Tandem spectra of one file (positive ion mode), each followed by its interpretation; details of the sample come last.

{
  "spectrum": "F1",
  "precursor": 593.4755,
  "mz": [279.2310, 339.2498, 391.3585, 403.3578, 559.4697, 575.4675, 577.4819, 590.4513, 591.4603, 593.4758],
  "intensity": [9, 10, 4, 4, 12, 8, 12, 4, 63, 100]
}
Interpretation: Composition C36H65O6+; not identified further. This scan alone may not settle the call. RT 5.7 min.

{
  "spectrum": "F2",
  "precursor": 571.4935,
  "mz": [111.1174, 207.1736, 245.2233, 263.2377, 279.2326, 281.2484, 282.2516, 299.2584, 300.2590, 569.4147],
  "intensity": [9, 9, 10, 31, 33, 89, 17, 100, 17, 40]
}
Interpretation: Ion C34H67O6+, likely [M+H]+ of C34H66O6; structure open. Confidence 0.80. RT 5.7 min.
Peak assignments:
299.2584: C18H35O3+
281.2484: C18H33O2+
279.2326: C18H31O2+
263.2377: C18H31O+
207.1736: C14H23O+
111.1174: C8H15+

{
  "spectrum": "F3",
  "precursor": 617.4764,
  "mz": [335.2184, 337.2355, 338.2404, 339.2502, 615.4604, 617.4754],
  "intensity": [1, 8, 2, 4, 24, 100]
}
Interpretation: Ion C36H66NaO6+, likely [M+Na]+ of C36H66O6; structure open. RT 5.8 min.

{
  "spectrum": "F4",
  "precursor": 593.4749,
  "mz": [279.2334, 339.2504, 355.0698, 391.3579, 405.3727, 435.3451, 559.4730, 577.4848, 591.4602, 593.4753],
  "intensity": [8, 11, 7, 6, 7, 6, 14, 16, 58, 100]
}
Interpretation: Composition C36H65O6+; not identified further. This scan alone may not settle the call. RT 5.8 min.

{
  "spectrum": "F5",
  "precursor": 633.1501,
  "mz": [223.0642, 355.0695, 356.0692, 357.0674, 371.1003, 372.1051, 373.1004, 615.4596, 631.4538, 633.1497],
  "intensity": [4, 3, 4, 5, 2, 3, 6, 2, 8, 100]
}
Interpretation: Ion formula probably C27H30NaO16+. This ion alone may not settle the call. Confidence 0.77. RT 5.8 min.

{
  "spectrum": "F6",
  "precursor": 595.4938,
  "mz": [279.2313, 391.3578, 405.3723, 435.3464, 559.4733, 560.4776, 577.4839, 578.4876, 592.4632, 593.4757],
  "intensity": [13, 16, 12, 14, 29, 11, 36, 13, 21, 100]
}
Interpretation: Ion formula probably C36H67O6+. Confidence 0.76. RT 5.8 min.
Peak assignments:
577.4839: C36H65O5+ loss of H2O
559.4733: C36H63O4+ loss of 2 H2O
435.3464: C27H47O4+
405.3723: C27H49O2+
391.3578: C26H47O2+
279.2313: C18H31O2+

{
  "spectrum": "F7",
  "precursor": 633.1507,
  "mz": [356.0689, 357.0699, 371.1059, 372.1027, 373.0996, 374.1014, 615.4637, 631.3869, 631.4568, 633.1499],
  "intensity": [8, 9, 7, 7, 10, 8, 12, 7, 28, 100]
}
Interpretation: Ion formula probably C27H30NaO16+. This ion alone may not settle the call. RT 5.8 min.

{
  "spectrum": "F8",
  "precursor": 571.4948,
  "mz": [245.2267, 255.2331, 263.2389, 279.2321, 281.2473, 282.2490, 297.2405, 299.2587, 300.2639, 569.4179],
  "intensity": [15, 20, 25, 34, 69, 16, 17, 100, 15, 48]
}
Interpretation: Ion C34H67O6+, likely [M+H]+ of C34H66O6; structure open. Confidence 0.79. RT 5.8 min.
Peak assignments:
299.2587: C18H35O3+
297.2405: C18H33O3+
281.2473: C18H33O2+
279.2321: C18H31O2+
263.2389: C18H31O+
255.2331: C16H31O2+
245.2267: C18H29+

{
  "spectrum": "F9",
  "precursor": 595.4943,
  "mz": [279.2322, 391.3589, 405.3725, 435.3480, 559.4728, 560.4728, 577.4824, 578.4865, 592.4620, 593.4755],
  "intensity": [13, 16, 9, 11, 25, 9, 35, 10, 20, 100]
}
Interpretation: Ion formula probably C36H67O6+. RT 5.8 min.

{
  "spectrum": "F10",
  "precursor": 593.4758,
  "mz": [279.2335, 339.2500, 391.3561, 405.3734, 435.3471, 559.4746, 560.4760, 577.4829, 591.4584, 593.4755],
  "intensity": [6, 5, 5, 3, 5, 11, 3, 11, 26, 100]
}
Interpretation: Composition C36H65O6+; not identified further. This scan alone may not settle the call. RT 5.8 min.

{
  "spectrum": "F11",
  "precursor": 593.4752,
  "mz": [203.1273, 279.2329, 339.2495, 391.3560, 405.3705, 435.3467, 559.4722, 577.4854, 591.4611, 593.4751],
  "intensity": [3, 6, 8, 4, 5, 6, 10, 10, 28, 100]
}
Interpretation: Ion formula probably C36H65O6+. This scan alone may not settle the call. RT 5.8 min.

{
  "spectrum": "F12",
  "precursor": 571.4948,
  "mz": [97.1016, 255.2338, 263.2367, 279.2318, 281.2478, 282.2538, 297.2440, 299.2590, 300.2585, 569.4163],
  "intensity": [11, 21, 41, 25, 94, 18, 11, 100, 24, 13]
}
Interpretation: Ion C34H67O6+, likely [M+H]+ of C34H66O6; structure open. Confidence 0.79. RT 5.8 min.
Peak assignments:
299.2590: C18H35O3+
297.2440: C18H33O3+
281.2478: C18H33O2+
279.2318: C18H31O2+
263.2367: C18H31O+
255.2338: C16H31O2+
97.1016: C7H13+

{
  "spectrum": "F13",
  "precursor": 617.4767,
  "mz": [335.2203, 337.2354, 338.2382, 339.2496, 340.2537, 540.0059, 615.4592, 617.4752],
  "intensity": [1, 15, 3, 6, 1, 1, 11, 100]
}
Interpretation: Ion C36H66NaO6+, likely [M+Na]+ of C36H66O6; structure open. Confidence 0.84. RT 5.8 min.

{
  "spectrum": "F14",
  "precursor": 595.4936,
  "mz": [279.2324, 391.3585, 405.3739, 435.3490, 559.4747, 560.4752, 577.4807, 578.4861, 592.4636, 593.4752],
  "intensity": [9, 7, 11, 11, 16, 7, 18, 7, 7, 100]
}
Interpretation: Ion formula probably C36H67O6+. RT 5.8 min.

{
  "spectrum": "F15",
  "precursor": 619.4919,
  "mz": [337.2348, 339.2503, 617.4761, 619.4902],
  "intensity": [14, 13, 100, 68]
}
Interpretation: Ion formula probably C36H68NaO6+. This ion alone may not settle the call. RT 5.9 min.

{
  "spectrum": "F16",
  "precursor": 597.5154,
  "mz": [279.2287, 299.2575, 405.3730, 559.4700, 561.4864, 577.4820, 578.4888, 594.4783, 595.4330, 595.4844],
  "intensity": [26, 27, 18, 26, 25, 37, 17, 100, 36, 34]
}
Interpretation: Ion formula probably C36H69O6+. This scan alone may not settle the call. RT 5.9 min.

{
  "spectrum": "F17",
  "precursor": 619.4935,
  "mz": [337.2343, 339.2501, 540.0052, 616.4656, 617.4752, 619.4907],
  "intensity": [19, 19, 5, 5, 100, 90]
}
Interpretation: Ion formula probably C36H68NaO6+. This ion alone may not settle the call. RT 5.9 min.

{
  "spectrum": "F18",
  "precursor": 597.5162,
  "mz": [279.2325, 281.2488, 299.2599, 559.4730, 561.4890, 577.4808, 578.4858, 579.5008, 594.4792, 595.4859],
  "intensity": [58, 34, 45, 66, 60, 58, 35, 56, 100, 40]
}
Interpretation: Ion formula probably C36H69O6+. This scan alone may not settle the call. Confidence 0.67. RT 5.9 min.
Peak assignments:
579.5008: C36H67O5+ loss of H2O
561.4890: C36H65O4+ loss of 2 H2O
299.2599: C18H35O3+
281.2488: C18H33O2+
279.2325: C18H31O2+

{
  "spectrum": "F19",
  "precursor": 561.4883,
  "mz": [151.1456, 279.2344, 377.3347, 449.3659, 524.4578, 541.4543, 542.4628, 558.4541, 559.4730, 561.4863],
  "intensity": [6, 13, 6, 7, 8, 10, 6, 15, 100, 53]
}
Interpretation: Ion formula probably C36H65O4+. This scan alone may not settle the call. RT 5.9 min.

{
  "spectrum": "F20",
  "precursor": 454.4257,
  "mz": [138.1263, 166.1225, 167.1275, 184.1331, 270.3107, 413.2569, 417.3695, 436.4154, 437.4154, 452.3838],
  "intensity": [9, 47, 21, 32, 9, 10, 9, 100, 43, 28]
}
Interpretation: Precursor loses H2O to 436.4154. RT 5.9 min.

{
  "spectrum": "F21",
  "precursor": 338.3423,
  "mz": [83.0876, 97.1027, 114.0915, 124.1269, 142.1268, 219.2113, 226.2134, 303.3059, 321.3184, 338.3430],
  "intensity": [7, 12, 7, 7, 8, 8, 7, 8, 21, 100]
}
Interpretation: Ion C22H44NO+, likely [M+H]+ of C22H43NO; structure open. Confidence 0.77. RT 5.9 min.
Peak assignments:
338.3430: C22H44NO+ precursor
321.3184: C22H41O+ loss of NH3
303.3059: C22H39+ loss of H2O + NH3
114.0915: C6H12NO+
97.1027: C7H13+

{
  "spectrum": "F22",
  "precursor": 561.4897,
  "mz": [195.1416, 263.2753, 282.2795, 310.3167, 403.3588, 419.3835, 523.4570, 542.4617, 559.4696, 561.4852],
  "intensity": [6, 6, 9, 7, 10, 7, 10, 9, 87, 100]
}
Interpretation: Ion formula probably C36H65O4+. This scan alone may not settle the call. RT 5.9 min.

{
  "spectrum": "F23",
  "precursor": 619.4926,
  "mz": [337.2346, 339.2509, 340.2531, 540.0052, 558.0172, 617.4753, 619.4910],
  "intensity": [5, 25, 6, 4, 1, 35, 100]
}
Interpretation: Ion formula probably C36H68NaO6+. This ion alone may not settle the call. RT 5.9 min.

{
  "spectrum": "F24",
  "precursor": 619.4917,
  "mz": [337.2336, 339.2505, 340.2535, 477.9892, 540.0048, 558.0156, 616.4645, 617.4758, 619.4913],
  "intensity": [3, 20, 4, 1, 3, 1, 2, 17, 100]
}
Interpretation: Ion formula probably C36H68NaO6+. This ion alone may not settle the call. RT 6.0 min.

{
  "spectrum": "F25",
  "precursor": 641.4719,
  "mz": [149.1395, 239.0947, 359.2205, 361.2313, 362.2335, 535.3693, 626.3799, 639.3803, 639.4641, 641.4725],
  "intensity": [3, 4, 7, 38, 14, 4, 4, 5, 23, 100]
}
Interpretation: Ion formula probably C40H65O6+. This scan alone may not settle the call. RT 6.0 min.

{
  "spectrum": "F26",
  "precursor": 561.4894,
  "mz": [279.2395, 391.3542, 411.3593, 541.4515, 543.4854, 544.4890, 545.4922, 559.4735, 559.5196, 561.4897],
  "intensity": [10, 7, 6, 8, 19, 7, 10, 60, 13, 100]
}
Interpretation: Ion formula probably C36H65O4+. This scan alone may not settle the call. RT 6.0 min.

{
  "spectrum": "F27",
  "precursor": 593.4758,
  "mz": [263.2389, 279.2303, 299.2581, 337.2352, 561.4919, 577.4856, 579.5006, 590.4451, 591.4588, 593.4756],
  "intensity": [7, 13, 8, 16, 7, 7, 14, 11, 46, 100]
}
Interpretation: Unknown. RT 6.0 min.

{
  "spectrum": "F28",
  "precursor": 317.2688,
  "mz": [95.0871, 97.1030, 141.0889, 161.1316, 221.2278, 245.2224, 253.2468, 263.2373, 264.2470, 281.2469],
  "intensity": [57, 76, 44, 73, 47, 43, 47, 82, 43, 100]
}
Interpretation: Ion formula probably C18H37O4+. Confidence 0.87. RT 6.0 min.
Peak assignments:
281.2469: C18H33O2+ loss of 2 H2O
263.2373: C18H31O+ loss of 3 H2O
221.2278: C16H29+ loss of C2H8O4
161.1316: C12H17+
97.1030: C7H13+
95.0871: C7H11+
Candidates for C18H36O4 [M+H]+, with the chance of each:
9,10-Dihydroxystearic acid, CCCCCCCCC(O)C(O)CCCCCCCC(=O)O 26%
9,12-dihydroxy stearic acid, CCCCCCC(O)CCC(O)CCCCCCCC(=O)O 5%
not listed 69%

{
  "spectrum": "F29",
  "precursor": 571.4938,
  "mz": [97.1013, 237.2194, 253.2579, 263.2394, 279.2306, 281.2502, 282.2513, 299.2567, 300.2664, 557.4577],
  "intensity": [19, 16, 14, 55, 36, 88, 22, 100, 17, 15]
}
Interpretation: Ion formula probably C34H67O6+. Confidence 0.53. RT 6.0 min.
Peak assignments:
299.2567: C18H35O3+
281.2502: C18H33O2+
279.2306: C18H31O2+
263.2394: C18H31O+
237.2194: C16H29O+
97.1013: C7H13+

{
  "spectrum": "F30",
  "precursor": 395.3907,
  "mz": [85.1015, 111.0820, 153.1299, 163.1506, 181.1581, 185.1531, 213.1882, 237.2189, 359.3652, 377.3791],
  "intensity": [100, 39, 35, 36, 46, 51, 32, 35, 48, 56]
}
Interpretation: Ion formula probably C26H51O2+. Confidence 0.86. RT 6.0 min.
Peak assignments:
377.3791: C26H49O+ loss of H2O
359.3652: C26H47+ loss of 2 H2O
237.2189: C16H29O+
185.1531: C11H21O2+
181.1581: C12H21O+
111.0820: C7H11O+
85.1015: C6H13+
Candidates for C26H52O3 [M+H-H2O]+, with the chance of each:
20-hydroxyhexacosanoic acid, CCCCCCC(O)CCCCCCCCCCCCCCCCCCC(=O)O 5%
9-hydroxyhexacosanoic acid, CCCCCCCCCCCCCCCCCC(O)CCCCCCCC(=O)O 3%
25-hydroxyhexacosanoic acid, CC(O)CCCCCCCCCCCCCCCCCCCCCCCC(=O)O 3%
not listed 89%

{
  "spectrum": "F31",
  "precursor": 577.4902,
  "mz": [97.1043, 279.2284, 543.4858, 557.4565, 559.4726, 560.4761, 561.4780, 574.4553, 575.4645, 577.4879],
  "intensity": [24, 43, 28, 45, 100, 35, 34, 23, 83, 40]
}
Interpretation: Ion formula probably C36H65O5+. This scan alone may not settle the call. RT 6.0 min.

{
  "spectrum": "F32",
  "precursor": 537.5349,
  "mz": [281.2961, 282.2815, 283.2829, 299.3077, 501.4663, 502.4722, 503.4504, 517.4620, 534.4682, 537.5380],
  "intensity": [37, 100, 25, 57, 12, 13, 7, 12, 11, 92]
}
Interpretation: Tentatively N-[2-(hexadecanoylamino)ethyl]hexadecanamide, CCCCCCCCCCCCCCCC(=O)NCCNC(=O)CCCCCCCCCCCCCCC or a related isomer (C34H68N2O2, [M+H]+). This scan alone may not settle the call. Confidence 0.63. RT 6.0 min.
Peak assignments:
537.5380: C34H69N2O2+ precursor
299.3077: C18H39N2O+
282.2815: C18H36NO+
281.2961: C18H37N2+
Candidates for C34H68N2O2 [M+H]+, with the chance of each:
N-[2-(hexadecanoylamino)ethyl]hexadecanamide, CCCCCCCCCCCCCCCC(=O)NCCNC(=O)CCCCCCCCCCCCCCC 63%
not listed 37%

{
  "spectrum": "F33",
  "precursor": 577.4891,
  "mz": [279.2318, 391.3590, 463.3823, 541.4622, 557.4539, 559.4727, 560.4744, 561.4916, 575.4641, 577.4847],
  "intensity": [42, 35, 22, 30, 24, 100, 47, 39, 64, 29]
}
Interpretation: Ion formula probably C36H65O5+. This scan alone may not settle the call. Confidence 0.77. RT 6.0 min.
Peak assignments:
577.4847: C36H65O5+ precursor
559.4727: C36H63O4+ loss of H2O
541.4622: C36H61O3+ loss of 2 H2O
463.3823: C29H51O4+
391.3590: C26H47O2+
279.2318: C18H31O2+

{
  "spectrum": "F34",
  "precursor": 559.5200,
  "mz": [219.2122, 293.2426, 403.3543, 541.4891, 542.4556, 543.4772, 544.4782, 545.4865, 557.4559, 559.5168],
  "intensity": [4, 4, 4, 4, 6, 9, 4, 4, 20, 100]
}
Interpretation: Composition C34H68N2NaO2+; not identified further. This ion alone may not settle the call. RT 6.0 min.

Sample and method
Organism: Homo sapiens
Acquired on: maXis
Preparation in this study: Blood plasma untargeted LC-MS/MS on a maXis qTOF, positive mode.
Sample metadata: method: LC-MS/MS positive mode maXis; material: blood plasma; clinical group: before antibiotics; treatment: probe drugs (omeprazole, dextromethorphan, caffeine, midazolam); time: 060 min after dosing
Project: INN - Drug Metabolism Blood
Tags: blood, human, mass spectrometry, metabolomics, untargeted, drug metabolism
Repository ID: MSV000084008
